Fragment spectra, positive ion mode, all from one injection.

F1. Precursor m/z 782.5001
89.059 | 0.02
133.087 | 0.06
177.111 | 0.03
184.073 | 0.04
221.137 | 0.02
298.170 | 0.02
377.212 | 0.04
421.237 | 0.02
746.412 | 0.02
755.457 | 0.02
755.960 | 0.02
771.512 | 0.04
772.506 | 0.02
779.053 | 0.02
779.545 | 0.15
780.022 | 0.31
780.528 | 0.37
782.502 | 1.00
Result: By mass alone: 133.087 C6H13O3+, 89.059 C4H9O2+. Retention 7.3 min.

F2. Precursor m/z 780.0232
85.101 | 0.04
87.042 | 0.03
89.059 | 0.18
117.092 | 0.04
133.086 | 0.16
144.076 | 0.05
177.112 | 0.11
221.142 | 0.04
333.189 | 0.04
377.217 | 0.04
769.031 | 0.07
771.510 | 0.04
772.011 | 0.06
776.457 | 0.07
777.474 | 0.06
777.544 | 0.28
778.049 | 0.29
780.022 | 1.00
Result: By mass alone: 144.076 C5H10N3O2+, 133.086 C6H13O3+, 85.101 C6H13+. Retention 7.3 min.

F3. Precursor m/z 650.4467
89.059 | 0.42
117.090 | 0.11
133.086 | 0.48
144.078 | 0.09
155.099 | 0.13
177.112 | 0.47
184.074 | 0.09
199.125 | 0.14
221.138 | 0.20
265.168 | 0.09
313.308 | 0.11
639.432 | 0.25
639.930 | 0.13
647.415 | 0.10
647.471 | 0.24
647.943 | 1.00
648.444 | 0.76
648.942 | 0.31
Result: By mass alone: 133.086 C6H13O3+. Retention 7.4 min.

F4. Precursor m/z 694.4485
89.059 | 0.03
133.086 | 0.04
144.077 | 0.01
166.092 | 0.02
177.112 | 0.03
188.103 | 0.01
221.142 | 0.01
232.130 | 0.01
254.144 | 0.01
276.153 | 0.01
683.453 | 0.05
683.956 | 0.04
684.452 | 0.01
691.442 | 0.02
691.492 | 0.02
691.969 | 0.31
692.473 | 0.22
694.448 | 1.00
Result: By mass alone: 133.086 C6H13O3+, 89.059 C4H9O2+. Retention 7.4 min.

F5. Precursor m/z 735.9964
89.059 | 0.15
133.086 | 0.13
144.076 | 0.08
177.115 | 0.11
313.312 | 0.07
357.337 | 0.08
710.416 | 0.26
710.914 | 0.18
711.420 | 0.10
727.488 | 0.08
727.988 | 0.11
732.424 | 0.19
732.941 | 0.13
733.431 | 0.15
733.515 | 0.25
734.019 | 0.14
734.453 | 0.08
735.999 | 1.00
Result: By mass alone: 144.076 C5H10N3O2+, 133.086 C6H13O3+. Retention 7.3 min.

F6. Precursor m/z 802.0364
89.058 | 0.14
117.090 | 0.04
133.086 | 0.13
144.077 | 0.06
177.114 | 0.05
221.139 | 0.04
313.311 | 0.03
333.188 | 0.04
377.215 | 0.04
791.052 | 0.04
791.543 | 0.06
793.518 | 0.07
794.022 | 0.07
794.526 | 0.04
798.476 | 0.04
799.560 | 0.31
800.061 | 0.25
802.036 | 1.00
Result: By mass alone: 144.077 C5H10N3O2+, 133.086 C6H13O3+. Retention 7.3 min.

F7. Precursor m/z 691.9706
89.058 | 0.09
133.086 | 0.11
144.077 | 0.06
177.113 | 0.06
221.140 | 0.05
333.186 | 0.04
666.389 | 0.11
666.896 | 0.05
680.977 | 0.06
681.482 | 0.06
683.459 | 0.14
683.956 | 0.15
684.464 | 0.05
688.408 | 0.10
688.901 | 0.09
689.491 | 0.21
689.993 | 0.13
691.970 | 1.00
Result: By mass alone: 144.077 C5H10N3O2+, 133.086 C6H13O3+. Retention 7.4 min.

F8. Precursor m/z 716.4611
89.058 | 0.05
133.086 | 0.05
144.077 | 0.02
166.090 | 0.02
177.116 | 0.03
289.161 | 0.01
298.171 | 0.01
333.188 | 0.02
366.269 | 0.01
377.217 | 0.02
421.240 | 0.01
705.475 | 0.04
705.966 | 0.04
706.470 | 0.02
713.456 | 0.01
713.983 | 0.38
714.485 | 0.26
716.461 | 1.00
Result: Ion formula probably C34H70NO12S+. This scan alone may not settle the call. Retention 7.4 min.
